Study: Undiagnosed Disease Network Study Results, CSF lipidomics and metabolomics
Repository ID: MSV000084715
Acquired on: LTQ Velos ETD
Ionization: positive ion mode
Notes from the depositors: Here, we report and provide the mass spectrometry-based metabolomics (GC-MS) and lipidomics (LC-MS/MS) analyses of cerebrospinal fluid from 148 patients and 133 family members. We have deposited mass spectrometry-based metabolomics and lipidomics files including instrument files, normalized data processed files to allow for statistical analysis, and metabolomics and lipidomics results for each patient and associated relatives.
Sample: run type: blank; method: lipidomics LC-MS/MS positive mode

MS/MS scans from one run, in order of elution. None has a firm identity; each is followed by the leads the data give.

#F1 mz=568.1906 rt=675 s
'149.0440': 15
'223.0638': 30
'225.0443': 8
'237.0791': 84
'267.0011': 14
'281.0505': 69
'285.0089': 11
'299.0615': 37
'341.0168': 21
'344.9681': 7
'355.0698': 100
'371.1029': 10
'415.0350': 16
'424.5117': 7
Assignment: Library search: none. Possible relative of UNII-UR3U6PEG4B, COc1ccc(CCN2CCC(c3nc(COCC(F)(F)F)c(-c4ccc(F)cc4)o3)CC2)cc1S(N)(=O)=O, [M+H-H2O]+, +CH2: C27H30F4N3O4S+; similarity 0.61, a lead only. Formula: undetermined.

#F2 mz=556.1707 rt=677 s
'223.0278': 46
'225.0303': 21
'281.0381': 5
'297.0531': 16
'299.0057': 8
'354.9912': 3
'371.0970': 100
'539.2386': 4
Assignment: Reads as siloxane background ion. This scan alone may not settle the call. Confidence 0.93.

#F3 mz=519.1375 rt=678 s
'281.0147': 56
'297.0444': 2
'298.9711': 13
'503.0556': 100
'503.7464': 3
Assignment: Reads as siloxane background ion. This scan alone may not settle the call. Confidence 0.93.

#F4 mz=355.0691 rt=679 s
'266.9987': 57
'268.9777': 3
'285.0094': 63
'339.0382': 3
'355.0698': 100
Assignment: Reads as siloxane background ion. Confidence 0.95.

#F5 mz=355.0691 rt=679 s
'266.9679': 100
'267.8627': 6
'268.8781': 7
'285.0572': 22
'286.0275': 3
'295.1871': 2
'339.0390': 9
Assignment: Reads as siloxane background ion. This scan alone may not settle the call. Confidence 0.93.

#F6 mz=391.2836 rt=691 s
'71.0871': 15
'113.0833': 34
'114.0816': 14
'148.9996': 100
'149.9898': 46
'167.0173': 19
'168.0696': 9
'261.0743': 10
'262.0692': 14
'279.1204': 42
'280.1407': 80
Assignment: Tentative composition C24H39O4+. This scan alone may not settle the call. Some main peaks are unassigned, so the spectrum may be mixed.

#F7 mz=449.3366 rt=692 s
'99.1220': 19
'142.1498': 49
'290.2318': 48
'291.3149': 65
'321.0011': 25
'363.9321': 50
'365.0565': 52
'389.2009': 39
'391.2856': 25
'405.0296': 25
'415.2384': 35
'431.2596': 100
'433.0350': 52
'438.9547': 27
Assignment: Tentative composition C26H45N2O4+. This scan alone may not settle the call. Some main peaks are unassigned, so the spectrum may be mixed.

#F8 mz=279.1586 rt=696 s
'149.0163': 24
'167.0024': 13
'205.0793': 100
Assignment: Ion formula C16H23O4+; adduct and structure open. This scan alone may not settle the call. Some main peaks are unassigned, so the spectrum may be mixed.

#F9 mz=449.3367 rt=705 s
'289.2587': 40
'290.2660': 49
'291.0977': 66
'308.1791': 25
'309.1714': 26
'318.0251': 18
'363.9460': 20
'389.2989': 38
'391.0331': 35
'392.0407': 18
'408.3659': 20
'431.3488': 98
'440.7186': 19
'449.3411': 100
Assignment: Tentative composition C26H45N2O4+. This scan alone may not settle the call. Some main peaks are unassigned, so the spectrum may be mixed.

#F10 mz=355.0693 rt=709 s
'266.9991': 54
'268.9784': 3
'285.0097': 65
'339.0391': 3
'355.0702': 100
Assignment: Reads as siloxane background ion. Confidence 0.95.

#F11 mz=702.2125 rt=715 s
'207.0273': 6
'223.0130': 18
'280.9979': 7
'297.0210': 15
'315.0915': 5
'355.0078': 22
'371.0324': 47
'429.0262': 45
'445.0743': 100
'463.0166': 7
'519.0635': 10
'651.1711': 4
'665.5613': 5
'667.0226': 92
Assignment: Reads as siloxane background ion. This scan alone may not settle the call. Confidence 0.93.

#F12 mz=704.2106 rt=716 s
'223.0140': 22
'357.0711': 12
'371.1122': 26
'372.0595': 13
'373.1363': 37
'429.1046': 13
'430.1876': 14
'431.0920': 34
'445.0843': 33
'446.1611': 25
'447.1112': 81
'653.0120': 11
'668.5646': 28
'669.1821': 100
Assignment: Reads as siloxane background ion. This scan alone may not settle the call. Confidence 0.93.

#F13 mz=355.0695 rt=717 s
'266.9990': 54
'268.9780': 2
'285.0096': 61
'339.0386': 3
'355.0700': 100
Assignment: Reads as siloxane background ion. Confidence 0.95.

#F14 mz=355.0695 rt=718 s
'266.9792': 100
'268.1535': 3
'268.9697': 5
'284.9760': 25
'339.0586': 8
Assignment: Reads as inorganic or metal-containing ion. Confidence 0.80.

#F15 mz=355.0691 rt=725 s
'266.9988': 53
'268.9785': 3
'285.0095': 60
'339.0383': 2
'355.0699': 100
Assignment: Reads as siloxane background ion. Confidence 0.95.

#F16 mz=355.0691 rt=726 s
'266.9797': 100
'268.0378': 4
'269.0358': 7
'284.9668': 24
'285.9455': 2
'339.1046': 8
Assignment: Reads as inorganic or metal-containing ion. Confidence 0.80.

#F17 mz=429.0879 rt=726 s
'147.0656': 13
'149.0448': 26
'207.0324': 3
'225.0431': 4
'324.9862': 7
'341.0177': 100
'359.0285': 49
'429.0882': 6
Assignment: Reads as siloxane background ion. Confidence 0.95.

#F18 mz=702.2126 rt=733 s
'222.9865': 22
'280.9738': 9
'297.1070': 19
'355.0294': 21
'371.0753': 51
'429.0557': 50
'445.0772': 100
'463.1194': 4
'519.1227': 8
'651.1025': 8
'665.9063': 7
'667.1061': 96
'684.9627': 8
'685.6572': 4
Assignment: Reads as siloxane background ion. This scan alone may not settle the call. Confidence 0.93.

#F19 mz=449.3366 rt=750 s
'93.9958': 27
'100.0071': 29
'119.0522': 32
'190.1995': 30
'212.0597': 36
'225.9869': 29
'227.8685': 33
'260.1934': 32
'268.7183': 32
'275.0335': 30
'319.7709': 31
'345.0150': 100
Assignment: Tentative composition C26H45N2O4+. This scan alone may not settle the call. Some main peaks are unassigned, so the spectrum may be mixed.

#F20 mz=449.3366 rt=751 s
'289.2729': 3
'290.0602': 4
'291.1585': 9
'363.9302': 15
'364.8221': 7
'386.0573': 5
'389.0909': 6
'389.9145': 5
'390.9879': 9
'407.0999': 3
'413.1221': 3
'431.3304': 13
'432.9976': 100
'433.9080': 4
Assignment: Tentative composition C26H45N2O4+. This scan alone may not settle the call. Some main peaks are unassigned, so the spectrum may be mixed.

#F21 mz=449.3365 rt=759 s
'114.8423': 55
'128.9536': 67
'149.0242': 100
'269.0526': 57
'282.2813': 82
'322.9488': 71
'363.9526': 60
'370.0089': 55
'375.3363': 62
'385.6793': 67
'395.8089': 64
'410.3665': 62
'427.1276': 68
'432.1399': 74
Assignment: Tentative composition C26H45N2O4+. This scan alone may not settle the call.

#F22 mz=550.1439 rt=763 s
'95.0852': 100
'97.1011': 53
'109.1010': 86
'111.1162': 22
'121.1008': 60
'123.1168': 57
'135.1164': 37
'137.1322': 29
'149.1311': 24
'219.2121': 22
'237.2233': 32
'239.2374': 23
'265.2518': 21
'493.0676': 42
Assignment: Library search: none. Formula: undetermined. Fragments with one fitting formula: 111.1162 C8H15+, 97.1011 C7H13+.

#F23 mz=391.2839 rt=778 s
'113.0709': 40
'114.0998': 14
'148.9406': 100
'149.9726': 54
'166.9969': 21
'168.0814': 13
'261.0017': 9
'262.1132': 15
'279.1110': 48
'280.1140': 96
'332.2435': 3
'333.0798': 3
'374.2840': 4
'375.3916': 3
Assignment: Tentative composition C24H39O4+. This scan alone may not settle the call. Some main peaks are unassigned, so the spectrum may be mixed.

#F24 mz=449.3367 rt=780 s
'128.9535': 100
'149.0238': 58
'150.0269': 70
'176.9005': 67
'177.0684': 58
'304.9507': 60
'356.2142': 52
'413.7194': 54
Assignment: Tentative composition C26H45N2O4+. This scan alone may not settle the call.

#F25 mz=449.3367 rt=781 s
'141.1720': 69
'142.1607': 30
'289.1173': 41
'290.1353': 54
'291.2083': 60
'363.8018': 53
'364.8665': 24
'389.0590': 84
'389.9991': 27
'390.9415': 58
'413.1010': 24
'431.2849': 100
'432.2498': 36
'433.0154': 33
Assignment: Tentative composition C26H45N2O4+. This scan alone may not settle the call. Some main peaks are unassigned, so the spectrum may be mixed.

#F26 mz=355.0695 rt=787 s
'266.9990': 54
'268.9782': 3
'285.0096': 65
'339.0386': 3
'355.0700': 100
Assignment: Reads as siloxane background ion. Confidence 0.95.

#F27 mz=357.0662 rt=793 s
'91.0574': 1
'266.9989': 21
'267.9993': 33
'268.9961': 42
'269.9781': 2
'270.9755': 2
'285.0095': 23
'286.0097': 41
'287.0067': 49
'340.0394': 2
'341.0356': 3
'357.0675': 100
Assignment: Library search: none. Ranked ion formulas (unconfirmed): C14H18N2O5PS+ 0.29; C13H17N4O4S2+ 0.13; C15H12F3N2O5+ 0.10.

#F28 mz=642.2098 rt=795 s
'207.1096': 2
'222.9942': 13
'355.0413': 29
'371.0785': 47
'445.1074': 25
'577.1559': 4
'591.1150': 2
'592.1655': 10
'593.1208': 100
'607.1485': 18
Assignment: Reads as siloxane background ion. This scan alone may not settle the call. Confidence 0.93.

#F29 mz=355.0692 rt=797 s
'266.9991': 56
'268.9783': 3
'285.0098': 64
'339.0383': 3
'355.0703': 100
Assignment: Reads as siloxane background ion. Confidence 0.95.
